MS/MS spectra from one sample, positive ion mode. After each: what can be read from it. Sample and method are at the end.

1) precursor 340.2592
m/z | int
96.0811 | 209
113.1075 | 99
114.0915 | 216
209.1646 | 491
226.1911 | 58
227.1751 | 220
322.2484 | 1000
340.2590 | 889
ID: The ion is C18H34N3O3+. (p = 0.99). Eluted at 222 s.
Assigned peaks: 340.2590 = C18H34N3O3+ (precursor); 227.1751 = C12H23N2O2+; 226.1911 = C12H24N3O+; 209.1646 = C12H21N2O+; 114.0915 = C6H12NO+; 113.1075 = C6H13N2+; 96.0811 = C6H10N+

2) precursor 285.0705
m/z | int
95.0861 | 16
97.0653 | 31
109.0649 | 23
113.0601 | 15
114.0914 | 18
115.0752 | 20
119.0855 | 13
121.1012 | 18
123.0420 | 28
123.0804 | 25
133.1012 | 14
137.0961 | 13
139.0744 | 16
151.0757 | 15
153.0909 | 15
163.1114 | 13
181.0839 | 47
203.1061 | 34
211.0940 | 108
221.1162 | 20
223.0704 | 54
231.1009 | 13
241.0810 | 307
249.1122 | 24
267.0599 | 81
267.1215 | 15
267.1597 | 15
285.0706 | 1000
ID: Precursor loses H2O to 267.0599, CO2 to 241.0810. Low-mass fragments fit 115.0752 C6H11O2+, 97.0653 C6H9O+. Formula: undetermined. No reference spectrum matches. Eluted at 226 s.

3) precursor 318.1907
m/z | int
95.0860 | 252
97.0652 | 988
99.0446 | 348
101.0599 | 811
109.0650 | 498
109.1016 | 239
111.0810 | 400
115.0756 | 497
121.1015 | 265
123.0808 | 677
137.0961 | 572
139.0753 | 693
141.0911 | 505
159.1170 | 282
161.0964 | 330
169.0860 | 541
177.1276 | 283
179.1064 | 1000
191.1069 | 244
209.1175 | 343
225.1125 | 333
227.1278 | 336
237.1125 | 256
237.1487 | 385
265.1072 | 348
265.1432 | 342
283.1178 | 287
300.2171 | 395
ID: C15H28NO6+; most likely C15H24O6 as [M+NH4]+. No structure assigned. (p = 0.91). Eluted at 228 s.
Assigned peaks: 265.1432 = C15H21O4+ (loss of 2 H2O + NH3); 237.1487 = C14H21O3+ (loss of CH7NO3); 237.1125 = C13H17O4+ (loss of C2H11NO2); 227.1278 = C12H19O4+ (loss of C3H9NO2); 225.1125 = C12H17O4+ (loss of C3H11NO2); 209.1175 = C12H17O3+; 191.1069 = C12H15O2+; 177.1276 = C12H17O+; 169.0860 = C9H13O3+; 161.0964 = C11H13O+; 159.1170 = C12H15+; 141.0911 = C8H13O2+; 139.0753 = C8H11O2+; 115.0756 = C6H11O2+; 111.0810 = C7H11O+; 109.1016 = C8H13+; 109.0650 = C7H9O+; 101.0599 = C5H9O2+; 99.0446 = C5H7O2+; 97.0652 = C6H9O+; 95.0860 = C7H11+

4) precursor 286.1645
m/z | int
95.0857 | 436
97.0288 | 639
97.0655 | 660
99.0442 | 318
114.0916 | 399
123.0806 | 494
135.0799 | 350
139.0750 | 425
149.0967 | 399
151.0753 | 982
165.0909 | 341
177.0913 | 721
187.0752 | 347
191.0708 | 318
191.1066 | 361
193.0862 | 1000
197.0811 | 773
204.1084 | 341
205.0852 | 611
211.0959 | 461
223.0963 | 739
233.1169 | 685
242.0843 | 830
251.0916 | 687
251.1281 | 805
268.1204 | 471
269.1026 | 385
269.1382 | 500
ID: Precursor loses NH3 to 269.1382, H2O + NH3 to 251.1281. Low-mass fragments fit 149.0967 C10H13O+, 114.0916 C6H12NO+, 99.0442 C5H7O2+, 97.0288 C5H5O2+, 95.0857 C7H11+. Formula: undetermined. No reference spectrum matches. Eluted at 230 s.

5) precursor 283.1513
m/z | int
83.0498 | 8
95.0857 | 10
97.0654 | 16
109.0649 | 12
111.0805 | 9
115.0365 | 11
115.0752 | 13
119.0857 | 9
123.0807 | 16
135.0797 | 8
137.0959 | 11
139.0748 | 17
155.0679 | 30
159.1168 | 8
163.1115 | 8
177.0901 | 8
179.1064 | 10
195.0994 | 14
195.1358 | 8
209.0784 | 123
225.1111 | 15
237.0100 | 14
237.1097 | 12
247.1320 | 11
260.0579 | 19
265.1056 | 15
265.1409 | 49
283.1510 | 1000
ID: Precursor loses H2O to 265.1409. Low-mass fragments fit 159.1168 C12H15+, 119.0857 C9H11+, 115.0752 C6H11O2+, 111.0805 C7H11O+, 97.0654 C6H9O+, 95.0857 C7H11+, 83.0498 C5H7O+. Candidate ion formulas, none certain: C13H24NaO5+ (69% of fragment height). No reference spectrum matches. Eluted at 241 s.

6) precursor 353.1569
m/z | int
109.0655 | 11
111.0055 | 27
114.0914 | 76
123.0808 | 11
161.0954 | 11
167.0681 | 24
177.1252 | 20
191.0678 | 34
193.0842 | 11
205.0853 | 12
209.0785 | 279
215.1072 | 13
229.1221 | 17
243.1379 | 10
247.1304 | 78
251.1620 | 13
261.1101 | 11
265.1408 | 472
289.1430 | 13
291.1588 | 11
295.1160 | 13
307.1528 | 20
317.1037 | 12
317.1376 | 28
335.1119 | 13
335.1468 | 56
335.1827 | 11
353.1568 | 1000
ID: C16H26NaO7+; most likely C16H26O7 as [M+Na]+. No structure assigned. (p = 0.81). Eluted at 241 s.
Assigned peaks: 353.1568 = C16H26NaO7+ (precursor); 335.1468 = C16H24NaO6+ (loss of H2O); 307.1528 = C15H24NaO5+ (loss of CH2O2); 265.1408 = C13H22NaO4+ (loss of C3H4O3); 247.1304 = C13H20NaO3+; 209.0785 = C9H14NaO4+; 191.0678 = C9H12NaO3+; 177.1252 = C10H18NaO+; 167.0681 = C7H12NaO3+; 111.0055 = C3H4NaO3+

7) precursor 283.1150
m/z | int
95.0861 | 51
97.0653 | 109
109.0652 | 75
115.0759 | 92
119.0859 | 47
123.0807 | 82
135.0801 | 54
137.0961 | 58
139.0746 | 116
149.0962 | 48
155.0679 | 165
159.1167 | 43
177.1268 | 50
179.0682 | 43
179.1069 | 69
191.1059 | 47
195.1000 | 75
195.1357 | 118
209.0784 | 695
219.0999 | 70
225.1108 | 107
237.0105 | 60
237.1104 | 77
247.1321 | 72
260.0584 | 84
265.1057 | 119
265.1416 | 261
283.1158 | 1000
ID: Best ion formula, uncertain: C12H20NaO6+. (p = 0.87). Eluted at 242 s.
Assigned peaks: 283.1158 = C12H20NaO6+ (precursor); 265.1057 = C12H18NaO5+ (loss of H2O); 237.1104 = C11H18NaO4+ (loss of CH2O2); 225.1108 = C10H18NaO4+ (loss of C2H2O2); 219.0999 = C11H16NaO3+ (loss of CH2O2 + H2O); 209.0784 = C9H14NaO4+ (loss of C3H6O2); 195.1357 = C10H20NaO2+ (loss of C2O4); 195.1000 = C9H16NaO3+ (loss of C3H4O3); 179.1069 = C11H15O2+; 179.0682 = C8H12NaO3+; 155.0679 = C6H12NaO3+; 149.0962 = C10H13O+; 135.0801 = C9H11O+; 119.0859 = C9H11+; 115.0759 = C6H11O2+; 109.0652 = C7H9O+; 97.0653 = C6H9O+; 95.0861 = C7H11+
Candidates for C12H20O6 [M+Na]+, with the chance of each: 30% 1,2,3-tripropanoylglycerol, CCC(=O)OCC(COC(=O)CC)OC(=O)CC; 23% 1-[2,3-bis(2-oxopropoxy)propoxy]propan-2-one, CC(=O)COCC(COCC(C)=O)OCC(C)=O; 47% not listed

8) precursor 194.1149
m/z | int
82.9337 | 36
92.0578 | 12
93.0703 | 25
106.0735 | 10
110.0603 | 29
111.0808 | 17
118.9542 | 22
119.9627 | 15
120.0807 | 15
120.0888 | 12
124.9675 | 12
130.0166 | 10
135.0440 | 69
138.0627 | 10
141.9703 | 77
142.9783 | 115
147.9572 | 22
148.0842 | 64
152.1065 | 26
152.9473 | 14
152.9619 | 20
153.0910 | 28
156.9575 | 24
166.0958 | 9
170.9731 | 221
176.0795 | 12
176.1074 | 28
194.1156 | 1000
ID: The ion is C9H17NNaO2+. This ion alone may not settle the call. Eluted at 243 s.

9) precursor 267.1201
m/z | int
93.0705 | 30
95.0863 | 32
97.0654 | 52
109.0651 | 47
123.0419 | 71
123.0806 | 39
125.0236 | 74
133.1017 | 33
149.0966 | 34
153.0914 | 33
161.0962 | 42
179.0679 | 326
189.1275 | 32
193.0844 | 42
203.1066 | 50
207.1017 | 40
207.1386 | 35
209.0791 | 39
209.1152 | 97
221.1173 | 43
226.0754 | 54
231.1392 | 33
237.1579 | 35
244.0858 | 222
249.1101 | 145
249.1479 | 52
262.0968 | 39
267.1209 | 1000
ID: C12H20NaO5+; most likely C12H20O5 as [M+Na]+. No structure assigned. (p = 0.85). Eluted at 245 s.
Assigned peaks: 267.1209 = C12H20NaO5+ (precursor); 249.1101 = C12H18NaO4+ (loss of H2O); 209.1152 = C10H18NaO3+ (loss of C2H2O2); 209.0791 = C9H14NaO4+ (loss of C3H6O); 207.1017 = C12H15O3+ (loss of H5NaO2); 193.0844 = C9H14NaO3+ (loss of C3H6O2); 179.0679 = C8H12NaO3+ (loss of C4H8O2); 161.0962 = C11H13O+; 153.0914 = C9H13O2+; 149.0966 = C10H13O+; 133.1017 = C10H13+; 125.0236 = C6H5O3+; 123.0419 = C5H8NaO2+; 109.0651 = C7H9O+; 97.0654 = C6H9O+; 95.0863 = C7H11+; 93.0705 = C7H9+

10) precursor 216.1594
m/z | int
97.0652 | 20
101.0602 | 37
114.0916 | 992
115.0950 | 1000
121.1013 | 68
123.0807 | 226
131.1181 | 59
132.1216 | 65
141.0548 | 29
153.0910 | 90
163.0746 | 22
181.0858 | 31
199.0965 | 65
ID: Best ion formula, uncertain: C11H22NO3+. (p = 0.79). Eluted at 246 s.
Assigned peaks: 153.0910 = C9H13O2+ (loss of C2H9NO); 114.0916 = C6H12NO+

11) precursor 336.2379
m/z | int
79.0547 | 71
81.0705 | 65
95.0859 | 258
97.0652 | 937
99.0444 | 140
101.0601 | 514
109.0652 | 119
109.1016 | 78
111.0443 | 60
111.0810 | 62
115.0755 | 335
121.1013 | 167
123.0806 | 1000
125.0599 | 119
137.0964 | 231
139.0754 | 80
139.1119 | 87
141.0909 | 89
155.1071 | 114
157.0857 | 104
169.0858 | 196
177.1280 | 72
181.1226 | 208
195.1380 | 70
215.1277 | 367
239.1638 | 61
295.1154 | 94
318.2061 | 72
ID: C16H34NO6+; most likely C16H30O6 as [M+NH4]+. No structure assigned. (p = 0.77). Eluted at 252 s.
Assigned peaks: 239.1638 = C14H23O3+ (loss of C2H11NO3); 181.1226 = C11H17O2+; 177.1280 = C12H17O+; 169.0858 = C9H13O3+; 157.0857 = C8H13O3+; 155.1071 = C9H15O2+; 141.0909 = C8H13O2+; 139.1119 = C9H15O+; 139.0754 = C8H11O2+; 125.0599 = C7H9O2+; 115.0755 = C6H11O2+; 111.0810 = C7H11O+; 111.0443 = C6H7O2+; 109.1016 = C8H13+; 109.0652 = C7H9O+; 101.0601 = C5H9O2+; 99.0444 = C5H7O2+; 97.0652 = C6H9O+; 95.0859 = C7H11+; 81.0705 = C6H9+; 79.0547 = C6H7+

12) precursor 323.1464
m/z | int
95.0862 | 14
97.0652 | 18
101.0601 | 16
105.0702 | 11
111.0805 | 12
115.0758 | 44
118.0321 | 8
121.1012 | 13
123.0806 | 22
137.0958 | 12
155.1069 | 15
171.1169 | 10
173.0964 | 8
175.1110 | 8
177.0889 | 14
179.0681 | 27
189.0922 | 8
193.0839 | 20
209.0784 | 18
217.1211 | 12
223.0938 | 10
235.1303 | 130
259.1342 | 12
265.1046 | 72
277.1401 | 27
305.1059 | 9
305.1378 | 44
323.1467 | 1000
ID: C15H24NaO6+; most likely C15H24O6 as [M+Na]+. No structure assigned. (p = 0.85). Eluted at 252 s.
Assigned peaks: 323.1467 = C15H24NaO6+ (precursor); 265.1046 = C12H18NaO5+ (loss of C3H6O); 235.1303 = C12H20NaO3+ (loss of C3H4O3); 223.0938 = C10H16NaO4+; 217.1211 = C12H18NaO2+; 209.0784 = C9H14NaO4+; 193.0839 = C9H14NaO3+; 189.0922 = C12H13O2+; 179.0681 = C8H12NaO3+; 177.0889 = C9H14NaO2+; 173.0964 = C12H13O+; 171.1169 = C13H15+; 155.1069 = C9H15O2+; 115.0758 = C6H11O2+; 111.0805 = C7H11O+; 105.0702 = C8H9+; 101.0601 = C5H9O2+; 97.0652 = C6H9O+; 95.0862 = C7H11+

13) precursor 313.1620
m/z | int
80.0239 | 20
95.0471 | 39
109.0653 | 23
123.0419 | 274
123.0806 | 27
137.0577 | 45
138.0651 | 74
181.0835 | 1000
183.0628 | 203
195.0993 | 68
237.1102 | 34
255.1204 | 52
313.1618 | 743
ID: C14H26NaO6+; most likely C14H26O6 as [M+Na]+. No structure assigned. (p = 0.88). Eluted at 254 s.
Assigned peaks: 313.1618 = C14H26NaO6+ (precursor); 255.1204 = C11H20NaO5+ (loss of C3H6O); 195.0993 = C9H16NaO3+; 183.0628 = C7H12NaO4+; 181.0835 = C8H14NaO3+; 137.0577 = C6H10NaO2+; 123.0419 = C5H8NaO2+

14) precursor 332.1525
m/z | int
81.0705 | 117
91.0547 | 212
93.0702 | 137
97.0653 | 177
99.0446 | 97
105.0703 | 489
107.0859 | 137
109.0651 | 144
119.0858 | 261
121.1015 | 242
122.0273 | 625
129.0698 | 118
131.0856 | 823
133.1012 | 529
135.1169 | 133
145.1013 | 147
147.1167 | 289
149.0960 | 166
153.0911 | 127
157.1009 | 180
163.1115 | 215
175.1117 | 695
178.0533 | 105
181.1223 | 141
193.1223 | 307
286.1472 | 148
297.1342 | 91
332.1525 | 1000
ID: C15H26NO5S+; most likely C15H25NO5S as [M+H]+. No structure assigned. (p = 0.74). Eluted at 255 s.
Assigned peaks: 332.1525 = C15H26NO5S+ (precursor); 286.1472 = C14H24NO3S+ (loss of CH2O2); 193.1223 = C12H17O2+; 181.1223 = C11H17O2+; 178.0533 = C6H12NO3S+; 175.1117 = C12H15O+; 163.1115 = C11H15O+; 157.1009 = C12H13+; 153.0911 = C9H13O2+; 149.0960 = C10H13O+; 147.1167 = C11H15+; 145.1013 = C11H13+; 135.1169 = C10H15+; 133.1012 = C10H13+; 131.0856 = C10H11+; 129.0698 = C10H9+; 122.0273 = C3H8NO2S+; 119.0858 = C9H11+; 109.0651 = C7H9O+; 107.0859 = C8H11+; 105.0703 = C8H9+; 99.0446 = C5H7O2+; 97.0653 = C6H9O+; 93.0702 = C7H9+; 91.0547 = C7H7+; 81.0705 = C6H9+

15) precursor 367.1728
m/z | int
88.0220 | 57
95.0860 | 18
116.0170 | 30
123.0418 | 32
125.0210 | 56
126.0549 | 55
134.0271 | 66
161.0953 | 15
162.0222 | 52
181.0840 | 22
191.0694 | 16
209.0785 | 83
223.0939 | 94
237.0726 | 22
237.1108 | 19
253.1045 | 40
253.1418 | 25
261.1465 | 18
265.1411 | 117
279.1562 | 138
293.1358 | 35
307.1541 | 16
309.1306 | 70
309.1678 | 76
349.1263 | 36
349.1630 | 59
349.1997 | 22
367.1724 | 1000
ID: Best ion formula, uncertain: C17H28NaO7+. (p = 0.60). Eluted at 255 s.
Assigned peaks: 367.1724 = C17H28NaO7+ (precursor); 349.1630 = C17H26NaO6+ (loss of H2O); 309.1678 = C15H26NaO5+ (loss of C2H2O2); 309.1306 = C14H22NaO6+ (loss of C3H6O); 307.1541 = C17H23O5+ (loss of H5NaO2); 293.1358 = C14H22NaO5+ (loss of C3H6O2); 265.1411 = C13H22NaO4+; 261.1465 = C14H22NaO3+; 253.1418 = C12H22NaO4+; 253.1045 = C11H18NaO5+; 237.1108 = C11H18NaO4+; 223.0939 = C10H16NaO4+; 209.0785 = C9H14NaO4+; 181.0840 = C8H14NaO3+; 125.0210 = C4H6NaO3+; 123.0418 = C5H8NaO2+; 95.0860 = C7H11+

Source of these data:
Source given for the study: environmental samples
MS platform: Q Exactive
This injection: method: positive mode
Study: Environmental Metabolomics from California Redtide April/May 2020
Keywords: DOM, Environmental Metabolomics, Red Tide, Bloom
